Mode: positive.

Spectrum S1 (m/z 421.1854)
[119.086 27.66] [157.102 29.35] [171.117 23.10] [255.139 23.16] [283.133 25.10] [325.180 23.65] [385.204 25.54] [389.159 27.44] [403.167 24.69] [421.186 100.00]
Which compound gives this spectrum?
C22H29O8+; most likely C22H28O8 as [M+H]+. No structure assigned. Retention time: 7.8 min.

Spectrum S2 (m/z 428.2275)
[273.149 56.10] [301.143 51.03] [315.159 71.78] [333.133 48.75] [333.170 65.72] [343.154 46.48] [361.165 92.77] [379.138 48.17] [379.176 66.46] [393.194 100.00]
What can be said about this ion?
C21H34NO8+; most likely C21H30O8 as [M+NH4]+. No structure assigned. Retention time: 7.8 min.

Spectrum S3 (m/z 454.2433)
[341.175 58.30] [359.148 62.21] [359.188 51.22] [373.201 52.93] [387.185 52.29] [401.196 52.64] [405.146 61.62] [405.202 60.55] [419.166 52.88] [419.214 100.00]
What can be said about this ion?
C23H36NO8+; most likely C23H32O8 as [M+NH4]+. No structure assigned. Retention time: 7.8 min.

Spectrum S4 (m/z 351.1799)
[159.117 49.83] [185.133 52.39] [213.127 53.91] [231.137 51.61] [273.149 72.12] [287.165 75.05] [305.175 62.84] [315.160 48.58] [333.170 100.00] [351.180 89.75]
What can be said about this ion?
Mass differences fit H2O to 333.170, 2 H2O to 315.160, CH2O2 to 305.175, CH2O2 + H2O to 287.165. C19H27O6+; most likely C19H26O6 as [M+H]+. No structure assigned. Retention time: 7.9 min.

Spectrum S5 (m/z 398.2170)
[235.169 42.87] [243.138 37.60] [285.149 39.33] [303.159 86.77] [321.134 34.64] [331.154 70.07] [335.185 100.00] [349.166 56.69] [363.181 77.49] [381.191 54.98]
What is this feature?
Mass differences fit NH3 to 381.191, H2O + NH3 to 363.181. C20H32NO7+; most likely C20H28O7 as [M+NH4]+. No structure assigned. Retention time: 8.0 min.

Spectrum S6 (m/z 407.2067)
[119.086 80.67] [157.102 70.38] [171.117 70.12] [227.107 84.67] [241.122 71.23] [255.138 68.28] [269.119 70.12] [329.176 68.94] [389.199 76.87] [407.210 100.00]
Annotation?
Mass differences fit H2O to 389.199. C22H31O7+; most likely C22H30O7 as [M+H]+. No structure assigned. Retention time: 8.0 min.

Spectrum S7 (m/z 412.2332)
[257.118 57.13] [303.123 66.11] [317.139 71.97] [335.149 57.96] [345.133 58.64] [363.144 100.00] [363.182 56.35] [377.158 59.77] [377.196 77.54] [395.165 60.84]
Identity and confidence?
C21H34NO7+; most likely C21H30O7 as [M+NH4]+. No structure assigned. Retention time: 8.0 min.

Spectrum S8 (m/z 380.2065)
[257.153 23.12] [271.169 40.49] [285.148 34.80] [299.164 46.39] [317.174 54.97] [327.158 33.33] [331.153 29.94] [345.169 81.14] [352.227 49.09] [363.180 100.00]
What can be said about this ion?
Mass differences fit NH3 to 363.180. Tentative composition C20H30NO6+. This ion alone may not settle the call. Retention time: 8.1 min.

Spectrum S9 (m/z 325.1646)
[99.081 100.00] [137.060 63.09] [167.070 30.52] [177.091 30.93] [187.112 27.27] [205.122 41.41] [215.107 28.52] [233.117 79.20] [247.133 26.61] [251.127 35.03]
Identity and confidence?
C17H25O6+; most likely C17H24O6 as [M+H]+. No structure assigned. Retention time: 8.1 min.

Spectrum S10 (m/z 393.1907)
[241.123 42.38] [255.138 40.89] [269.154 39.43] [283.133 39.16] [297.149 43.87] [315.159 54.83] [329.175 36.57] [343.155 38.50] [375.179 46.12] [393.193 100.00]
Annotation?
Mass differences fit CH2O2 + H2O to 329.175. C21H29O7+; most likely C21H28O7 as [M+H]+. No structure assigned. Retention time: 8.1 min.

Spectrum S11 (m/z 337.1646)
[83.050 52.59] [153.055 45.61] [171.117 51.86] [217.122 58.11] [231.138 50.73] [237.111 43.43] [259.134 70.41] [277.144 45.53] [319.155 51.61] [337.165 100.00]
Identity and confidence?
Mass differences fit H2O to 319.155, C2H4O2 to 277.144. C18H25O6+; most likely C18H24O6 as [M+H]+. No structure assigned. Retention time: 8.1 min.

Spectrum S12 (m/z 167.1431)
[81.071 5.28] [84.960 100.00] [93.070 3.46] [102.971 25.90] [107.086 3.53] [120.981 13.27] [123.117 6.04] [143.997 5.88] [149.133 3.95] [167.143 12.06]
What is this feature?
Ion formula C11H19O+; adduct and structure open. Some main peaks are unassigned, so the spectrum may be mixed. Retention time: 8.1 min.

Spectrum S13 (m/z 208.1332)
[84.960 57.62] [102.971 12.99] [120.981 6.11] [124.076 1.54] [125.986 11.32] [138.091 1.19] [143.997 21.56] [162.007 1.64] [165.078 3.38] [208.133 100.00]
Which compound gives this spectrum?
Tentative composition C12H18NO2+. The call may need more than this one scan. Retention time: 8.2 min.

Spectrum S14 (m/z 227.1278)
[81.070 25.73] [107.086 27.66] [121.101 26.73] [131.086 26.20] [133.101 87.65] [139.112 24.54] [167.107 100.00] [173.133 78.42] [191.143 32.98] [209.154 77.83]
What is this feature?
Mass differences fit C2H4O2 to 167.107, C6H10O4 to 81.070. C12H19O4+; most likely C12H18O4 as [M+H]+. No structure assigned. Retention time: 8.2 min.

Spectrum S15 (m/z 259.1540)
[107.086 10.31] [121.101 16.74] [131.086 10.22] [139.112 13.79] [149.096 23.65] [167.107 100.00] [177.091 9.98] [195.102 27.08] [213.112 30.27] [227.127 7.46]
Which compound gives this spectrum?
Tentatively dimethyl 4-oxoundecanedioate, COC(=O)CCCCCCC(=O)CCC(=O)OC or a related isomer (C13H22O5, [M+H]+). Retention time: 8.2 min.
Structure candidates for C13H22O5 [M+H]+, most likely first: dimethyl 4-oxoundecanedioate, COC(=O)CCCCCCC(=O)CCC(=O)OC (0.14); other (0.86)

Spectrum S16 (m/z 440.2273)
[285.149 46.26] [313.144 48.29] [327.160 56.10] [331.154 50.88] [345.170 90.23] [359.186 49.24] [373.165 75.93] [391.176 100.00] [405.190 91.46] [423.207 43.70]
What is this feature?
C22H34NO8+; most likely C22H30O8 as [M+NH4]+. No structure assigned. Retention time: 8.2 min.

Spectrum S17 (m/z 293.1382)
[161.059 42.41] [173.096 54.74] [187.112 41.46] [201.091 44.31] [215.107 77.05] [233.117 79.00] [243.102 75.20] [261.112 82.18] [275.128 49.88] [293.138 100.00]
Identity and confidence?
Mass differences fit H2O to 275.128, C2H4O2 to 233.117. Ion formula C16H21O5+; adduct and structure open. Retention time: 8.2 min.

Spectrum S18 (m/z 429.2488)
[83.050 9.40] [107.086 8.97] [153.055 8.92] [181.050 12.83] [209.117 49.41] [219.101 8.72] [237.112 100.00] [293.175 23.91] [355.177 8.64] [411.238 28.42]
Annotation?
C22H37O8+; most likely C22H36O8 as [M+H]+. No structure assigned. Retention time: 8.2 min.

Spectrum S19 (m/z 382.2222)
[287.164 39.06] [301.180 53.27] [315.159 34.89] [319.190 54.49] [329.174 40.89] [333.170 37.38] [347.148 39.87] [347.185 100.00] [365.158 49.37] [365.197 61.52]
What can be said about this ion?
Mass differences fit NH3 to 365.197, H2O + NH3 to 347.185. C20H32NO6+; most likely C20H28O6 as [M+NH4]+. No structure assigned. Retention time: 8.3 min.

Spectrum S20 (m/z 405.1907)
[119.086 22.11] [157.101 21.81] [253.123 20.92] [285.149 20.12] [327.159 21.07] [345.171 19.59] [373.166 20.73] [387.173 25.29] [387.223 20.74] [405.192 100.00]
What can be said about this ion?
Mass differences fit CH4O to 373.166, C2H4O2 to 345.171. C22H29O7+; most likely C22H28O7 as [M+H]+. No structure assigned. Retention time: 8.3 min.

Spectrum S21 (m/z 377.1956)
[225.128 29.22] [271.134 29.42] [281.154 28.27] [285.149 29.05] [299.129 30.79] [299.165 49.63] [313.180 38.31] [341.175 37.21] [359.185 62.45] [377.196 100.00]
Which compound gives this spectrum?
Mass differences fit 2 H2O to 341.175, CH2O2 + H2O to 313.180. C21H29O6+; most likely C21H28O6 as [M+H]+. No structure assigned. Class: Prenol lipids. Retention time: 8.4 min.

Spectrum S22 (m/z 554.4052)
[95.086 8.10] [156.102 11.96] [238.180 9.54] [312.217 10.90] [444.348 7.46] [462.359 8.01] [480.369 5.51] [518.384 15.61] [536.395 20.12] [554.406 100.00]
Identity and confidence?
C31H56NO7+; most likely C31H55NO7 as [M+H]+. No structure assigned. Retention time: 8.4 min.

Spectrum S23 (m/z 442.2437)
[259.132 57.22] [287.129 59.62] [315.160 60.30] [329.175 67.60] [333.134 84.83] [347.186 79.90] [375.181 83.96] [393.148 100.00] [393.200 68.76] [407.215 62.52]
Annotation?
C22H36NO8+; most likely C22H32O8 as [M+NH4]+. No structure assigned. Retention time: 8.4 min.

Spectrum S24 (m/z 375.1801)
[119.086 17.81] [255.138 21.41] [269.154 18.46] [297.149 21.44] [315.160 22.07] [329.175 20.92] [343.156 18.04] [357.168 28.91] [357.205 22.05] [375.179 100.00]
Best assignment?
Mass differences fit CH4O to 343.156, CH2O2 to 329.175, C2H4O2 to 315.160. Ion formula C21H27O6+; adduct and structure open. Retention time: 8.4 min.

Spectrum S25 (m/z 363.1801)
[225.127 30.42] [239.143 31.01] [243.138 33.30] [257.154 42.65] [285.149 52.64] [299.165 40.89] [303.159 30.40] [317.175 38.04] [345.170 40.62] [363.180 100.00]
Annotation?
Mass differences fit H2O to 345.170, CH2O2 to 317.175, C2H4O2 to 303.159, CH2O2 + H2O to 299.165. C20H27O6+; most likely C20H26O6 as [M+H]+. No structure assigned. Retention time: 8.4 min.

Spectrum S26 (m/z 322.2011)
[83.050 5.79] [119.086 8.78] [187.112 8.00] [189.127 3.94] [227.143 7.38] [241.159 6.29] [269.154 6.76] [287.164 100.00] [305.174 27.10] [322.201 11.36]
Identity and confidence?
Mass differences fit H2O + NH3 to 287.164. C18H28NO4+; most likely C18H24O4 as [M+NH4]+. No structure assigned. Retention time: 8.5 min.

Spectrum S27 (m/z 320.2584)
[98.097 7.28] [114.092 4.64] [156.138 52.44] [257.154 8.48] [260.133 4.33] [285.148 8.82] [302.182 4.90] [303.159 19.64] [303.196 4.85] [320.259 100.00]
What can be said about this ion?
C20H34NO2+; most likely C20H33NO2 as [M+H]+. No structure assigned. Retention time: 8.5 min.

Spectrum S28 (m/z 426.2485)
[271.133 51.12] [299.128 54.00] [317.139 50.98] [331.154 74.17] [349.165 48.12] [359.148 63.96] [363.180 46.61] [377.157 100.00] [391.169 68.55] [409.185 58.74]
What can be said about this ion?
C22H36NO7+; most likely C22H32O7 as [M+NH4]+. No structure assigned. Some main peaks are unassigned, so the spectrum may be mixed. Retention time: 8.5 min.

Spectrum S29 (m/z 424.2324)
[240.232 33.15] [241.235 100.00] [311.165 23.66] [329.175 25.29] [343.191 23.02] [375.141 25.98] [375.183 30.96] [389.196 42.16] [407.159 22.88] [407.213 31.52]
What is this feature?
Mass differences fit H2O + NH3 to 389.196. C22H34NO7+; most likely C22H30O7 as [M+NH4]+. No structure assigned. Retention time: 8.5 min.

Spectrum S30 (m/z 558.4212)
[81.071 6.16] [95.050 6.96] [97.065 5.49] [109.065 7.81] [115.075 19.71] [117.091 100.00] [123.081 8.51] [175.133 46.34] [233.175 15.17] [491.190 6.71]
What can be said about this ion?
[M+NH4]+ of C27H56O10; best candidate, uncertain: PPG (9), CC(O)COC(C)COC(C)COC(C)COC(C)COC(C)COC(C)COC(C)COC(C)CO. This scan alone may not settle the call. Retention time: 8.5 min.
Structure candidates for C27H56O10 [M+NH4]+, most likely first: PPG (9), CC(O)COC(C)COC(C)COC(C)COC(C)COC(C)COC(C)COC(C)COC(C)CO (0.60); other (0.40)

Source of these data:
Source given for the study: environmental samples
Acquired on: Q Exactive
Preparation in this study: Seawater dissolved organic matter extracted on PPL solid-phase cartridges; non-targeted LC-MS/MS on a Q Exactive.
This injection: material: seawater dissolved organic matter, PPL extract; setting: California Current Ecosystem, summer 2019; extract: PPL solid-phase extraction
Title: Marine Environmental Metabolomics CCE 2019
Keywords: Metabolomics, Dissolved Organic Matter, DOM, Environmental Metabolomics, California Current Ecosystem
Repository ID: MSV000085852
